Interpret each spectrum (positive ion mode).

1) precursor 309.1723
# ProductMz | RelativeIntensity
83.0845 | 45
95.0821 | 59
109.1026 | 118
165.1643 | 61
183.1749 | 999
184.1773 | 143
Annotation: C14H29O5S+; most likely C14H28O5S as [M+H]+. No structure assigned. This scan alone may not settle the call. tR 300 s.
Fragment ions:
83.0845: C6H11+
165.1643: C12H21+ (loss of C2H8O5S)
183.1749: C12H23O+ (loss of C2H6O4S)
Structure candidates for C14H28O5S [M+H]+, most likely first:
2-dodecanoyloxyethanesulfonic acid, CCCCCCCCCCCC(=O)OCCS(=O)(=O)O: 0.26
not listed: 0.74

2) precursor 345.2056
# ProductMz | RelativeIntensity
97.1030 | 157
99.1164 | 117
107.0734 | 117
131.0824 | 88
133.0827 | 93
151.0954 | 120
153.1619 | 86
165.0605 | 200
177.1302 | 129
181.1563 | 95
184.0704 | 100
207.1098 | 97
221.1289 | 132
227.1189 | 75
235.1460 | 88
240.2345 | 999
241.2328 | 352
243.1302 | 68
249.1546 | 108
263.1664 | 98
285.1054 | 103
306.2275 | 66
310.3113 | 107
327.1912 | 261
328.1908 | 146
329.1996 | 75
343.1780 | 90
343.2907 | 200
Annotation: Best ion formula, uncertain: C21H29O4+. Much of the strong signal is not assigned to this ion. tR 306 s.

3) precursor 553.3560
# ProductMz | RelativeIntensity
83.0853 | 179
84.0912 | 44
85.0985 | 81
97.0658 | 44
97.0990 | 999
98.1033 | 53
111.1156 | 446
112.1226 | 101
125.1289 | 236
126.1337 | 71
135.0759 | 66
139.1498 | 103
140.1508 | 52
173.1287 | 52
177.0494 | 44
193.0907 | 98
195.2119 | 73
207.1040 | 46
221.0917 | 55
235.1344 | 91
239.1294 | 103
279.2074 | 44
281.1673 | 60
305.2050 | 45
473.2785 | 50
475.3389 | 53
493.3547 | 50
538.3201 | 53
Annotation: Low-mass fragments fit 111.1156 C8H15+, 83.0853 C6H11+. tR 307 s.

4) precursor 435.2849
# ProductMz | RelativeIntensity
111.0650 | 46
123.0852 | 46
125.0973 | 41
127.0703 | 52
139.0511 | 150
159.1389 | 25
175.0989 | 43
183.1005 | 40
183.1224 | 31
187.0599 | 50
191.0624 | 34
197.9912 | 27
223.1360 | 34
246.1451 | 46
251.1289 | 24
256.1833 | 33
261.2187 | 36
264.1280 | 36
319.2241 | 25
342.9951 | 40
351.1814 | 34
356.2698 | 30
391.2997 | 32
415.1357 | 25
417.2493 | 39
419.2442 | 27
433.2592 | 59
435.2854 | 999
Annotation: Low-mass fragments fit 159.1389 C9H19O2+, 111.0650 C4H7N4+. tR 298 s.

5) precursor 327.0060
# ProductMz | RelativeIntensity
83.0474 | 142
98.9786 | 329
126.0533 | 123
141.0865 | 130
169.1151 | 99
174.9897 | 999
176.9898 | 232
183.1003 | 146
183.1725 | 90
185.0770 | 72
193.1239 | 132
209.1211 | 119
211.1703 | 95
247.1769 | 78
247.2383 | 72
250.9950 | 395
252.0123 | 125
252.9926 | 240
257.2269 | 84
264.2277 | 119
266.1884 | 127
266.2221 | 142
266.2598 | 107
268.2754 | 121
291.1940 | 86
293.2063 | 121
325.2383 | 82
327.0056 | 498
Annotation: Best ion formula, uncertain: C9H19Cl3O4P+. Much of the strong signal is not assigned to this ion. tR 299 s.

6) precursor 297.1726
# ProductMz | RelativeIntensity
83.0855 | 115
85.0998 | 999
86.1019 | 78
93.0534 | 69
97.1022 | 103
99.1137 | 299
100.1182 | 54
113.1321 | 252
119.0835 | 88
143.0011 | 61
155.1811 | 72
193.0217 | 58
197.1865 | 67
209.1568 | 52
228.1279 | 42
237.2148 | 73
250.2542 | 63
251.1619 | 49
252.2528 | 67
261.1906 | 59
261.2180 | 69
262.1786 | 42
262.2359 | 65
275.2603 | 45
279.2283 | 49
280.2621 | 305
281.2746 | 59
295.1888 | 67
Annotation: Low-mass fragments fit 113.1321 C8H17+, 97.1022 C7H13+, 93.0534 C3H9O3+, 85.0998 C6H13+, 83.0855 C6H11+. tR 303 s.

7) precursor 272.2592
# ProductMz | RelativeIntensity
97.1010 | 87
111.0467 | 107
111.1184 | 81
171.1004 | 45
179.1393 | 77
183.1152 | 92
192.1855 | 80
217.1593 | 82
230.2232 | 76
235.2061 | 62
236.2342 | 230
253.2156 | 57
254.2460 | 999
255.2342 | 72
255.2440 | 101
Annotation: C16H34NO2+; most likely C16H33NO2 as [M+H]+. No structure assigned. tR 308 s.
Fragment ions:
97.1010: C7H13+ (loss of C9H21NO2)
254.2460: C16H32NO+ (loss of H2O)

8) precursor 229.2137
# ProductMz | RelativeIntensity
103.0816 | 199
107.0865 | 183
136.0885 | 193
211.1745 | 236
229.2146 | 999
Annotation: Best ion formula, uncertain: C14H29O2+. Possibly formed in the source. tR 298 s.

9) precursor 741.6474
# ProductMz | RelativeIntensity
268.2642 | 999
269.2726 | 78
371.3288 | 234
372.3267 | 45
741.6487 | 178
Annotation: Best ion formula, uncertain: C42H85N4O6+. tR 316 s.
Fragment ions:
268.2642: C17H34NO+
372.3267: C25H42NO+
741.6487: C42H85N4O6+ (precursor)
Structure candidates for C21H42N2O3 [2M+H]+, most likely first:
Myristamidopropyl betaine, CCCCCCCCCCCCCC(=O)NCCC[N+](C)(C)CC(=O)[O-]: 0.30
not listed: 0.70

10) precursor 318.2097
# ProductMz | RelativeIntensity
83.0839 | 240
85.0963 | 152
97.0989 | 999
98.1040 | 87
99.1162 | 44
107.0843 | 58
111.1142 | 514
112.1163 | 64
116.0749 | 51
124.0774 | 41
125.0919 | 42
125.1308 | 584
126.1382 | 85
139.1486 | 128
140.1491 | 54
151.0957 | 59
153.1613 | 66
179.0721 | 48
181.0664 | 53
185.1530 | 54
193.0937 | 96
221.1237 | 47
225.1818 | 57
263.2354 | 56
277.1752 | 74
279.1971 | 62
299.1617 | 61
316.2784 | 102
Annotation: The ion is C16H32NO3S+. This scan alone may not settle the call. Much of the strong signal is not assigned to this ion. tR 310 s.

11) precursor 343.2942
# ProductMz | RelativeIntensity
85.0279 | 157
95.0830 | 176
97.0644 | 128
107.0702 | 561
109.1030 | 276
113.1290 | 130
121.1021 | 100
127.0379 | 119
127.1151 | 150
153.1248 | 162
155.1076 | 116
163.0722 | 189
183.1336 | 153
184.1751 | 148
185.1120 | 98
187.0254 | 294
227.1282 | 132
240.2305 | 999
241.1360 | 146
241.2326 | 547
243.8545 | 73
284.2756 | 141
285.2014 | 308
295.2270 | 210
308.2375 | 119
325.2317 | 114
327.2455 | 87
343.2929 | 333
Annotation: Best ion formula, uncertain: C19H39N2O3+. Much of the strong signal is not assigned to this ion. tR 311 s.

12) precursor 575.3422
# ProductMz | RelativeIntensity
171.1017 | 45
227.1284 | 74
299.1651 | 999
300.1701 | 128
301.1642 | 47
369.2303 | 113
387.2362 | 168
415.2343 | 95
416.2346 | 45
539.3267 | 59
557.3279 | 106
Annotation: The ion is C29H51O11+. This scan alone may not settle the call. tR 309 s.
Fragment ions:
171.1017: C9H15O3+
227.1284: C12H19O4+
299.1651: C19H23O3+
301.1642: C15H25O6+
387.2362: C20H35O7+ (loss of C9H16O4)
415.2343: C21H35O8+ (loss of C8H16O3)
557.3279: C29H49O10+ (loss of H2O)

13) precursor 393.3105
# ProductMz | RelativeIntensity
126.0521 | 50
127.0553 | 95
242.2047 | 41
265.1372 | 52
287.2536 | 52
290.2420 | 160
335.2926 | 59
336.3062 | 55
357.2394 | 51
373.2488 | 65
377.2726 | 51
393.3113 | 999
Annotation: Best ion formula, uncertain: C21H42N2NaO3+. This scan alone may not settle the call. tR 315 s.

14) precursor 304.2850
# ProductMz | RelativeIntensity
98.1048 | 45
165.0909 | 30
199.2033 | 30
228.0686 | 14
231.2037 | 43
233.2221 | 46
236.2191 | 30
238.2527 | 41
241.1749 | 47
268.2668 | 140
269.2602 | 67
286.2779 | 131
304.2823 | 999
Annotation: The ion is C17H38NO3+. This scan alone may not settle the call. tR 312 s.

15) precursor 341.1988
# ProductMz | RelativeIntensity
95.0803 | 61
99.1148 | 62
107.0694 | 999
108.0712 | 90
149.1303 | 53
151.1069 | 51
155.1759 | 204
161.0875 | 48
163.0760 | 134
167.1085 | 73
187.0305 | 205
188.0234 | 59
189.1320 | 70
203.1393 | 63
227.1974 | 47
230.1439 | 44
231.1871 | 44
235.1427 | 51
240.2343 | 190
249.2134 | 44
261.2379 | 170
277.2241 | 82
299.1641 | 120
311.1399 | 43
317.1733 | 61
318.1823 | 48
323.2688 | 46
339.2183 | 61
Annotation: [M+H]+ of C15H32O6S; a weak lead is 2-(2-undecoxyethoxy)ethyl hydrogen sulfate, CCCCCCCCCCCOCCOCCOS(=O)(=O)O or something close to it. Class: Organic sulfuric acids and derivatives. This scan alone may not settle the call. tR 307 s.
Fragment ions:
107.0694: C4H11O3+
163.0760: C10H11O2+ (loss of C5H22O4S)
189.1320: C10H21OS+ (loss of C5H12O5)
Structure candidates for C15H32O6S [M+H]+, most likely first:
2-(2-undecoxyethoxy)ethyl hydrogen sulfate, CCCCCCCCCCCOCCOCCOS(=O)(=O)O: 0.62
not listed: 0.38

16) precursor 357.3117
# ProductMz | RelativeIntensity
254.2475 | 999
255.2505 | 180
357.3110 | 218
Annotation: [M+H]+ of C20H40N2O3; a weak lead is carboxymethyl-dimethyl-[3-(tridecanoylamino)propyl]azanium, CCCCCCCCCCCCC(=O)NCCC[N+](C)(C)CC(=O)[O-] or something close to it. tR 297 s.
Fragment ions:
254.2475: C16H32NO+ (loss of C4H9NO2)
357.3110: C20H41N2O3+ (precursor)
Structure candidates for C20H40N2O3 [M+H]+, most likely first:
carboxymethyl-dimethyl-[3-(tridecanoylamino)propyl]azanium, CCCCCCCCCCCCC(=O)NCCC[N+](C)(C)CC(=O)[O-]: 0.51
not listed: 0.49

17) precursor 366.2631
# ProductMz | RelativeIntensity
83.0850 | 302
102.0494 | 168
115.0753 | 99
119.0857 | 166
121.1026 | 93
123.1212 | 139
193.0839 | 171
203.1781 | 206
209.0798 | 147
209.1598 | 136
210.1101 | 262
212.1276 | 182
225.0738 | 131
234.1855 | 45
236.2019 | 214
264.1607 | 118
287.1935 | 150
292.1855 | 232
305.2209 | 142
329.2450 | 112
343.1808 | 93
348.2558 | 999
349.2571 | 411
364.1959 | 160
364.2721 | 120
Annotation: Low-mass fragments fit 119.0857 C9H11+, 83.0850 C6H11+. tR 299 s.

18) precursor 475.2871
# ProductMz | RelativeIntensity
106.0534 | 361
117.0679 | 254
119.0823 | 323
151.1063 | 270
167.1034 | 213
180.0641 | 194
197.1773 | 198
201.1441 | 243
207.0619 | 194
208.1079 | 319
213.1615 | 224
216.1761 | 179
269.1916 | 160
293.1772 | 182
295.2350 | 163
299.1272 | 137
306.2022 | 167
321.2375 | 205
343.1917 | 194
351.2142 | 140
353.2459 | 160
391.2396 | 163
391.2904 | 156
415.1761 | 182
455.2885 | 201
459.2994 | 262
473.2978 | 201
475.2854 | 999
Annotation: The ion is C22H44NaO9+. This ion alone may not settle the call. tR 298 s.

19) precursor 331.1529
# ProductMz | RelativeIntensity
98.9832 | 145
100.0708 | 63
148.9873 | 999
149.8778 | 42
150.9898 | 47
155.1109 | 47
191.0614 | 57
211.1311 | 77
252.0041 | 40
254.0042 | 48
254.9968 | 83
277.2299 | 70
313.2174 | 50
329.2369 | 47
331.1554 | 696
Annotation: Best ion formula, uncertain: C14H28NaO5S+. tR 300 s.
Fragment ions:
148.9873: C2H6NaO4S+ (loss of C12H22O)
331.1554: C14H28NaO5S+ (precursor)
Structure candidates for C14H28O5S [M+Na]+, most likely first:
2-dodecanoyloxyethanesulfonic acid, CCCCCCCCCCCC(=O)OCCS(=O)(=O)O: 0.46
not listed: 0.54

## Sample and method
Sample origin: Homo sapiens
MS platform: maXis
Preparation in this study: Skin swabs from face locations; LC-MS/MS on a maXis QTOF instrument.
Material: facial skin swab
Treatment: Colgate facial cleanser
Time: day 14, 24 hours after use
Dataset: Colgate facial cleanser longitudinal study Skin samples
Tags: Facial cleanser, skin, temporal
Repository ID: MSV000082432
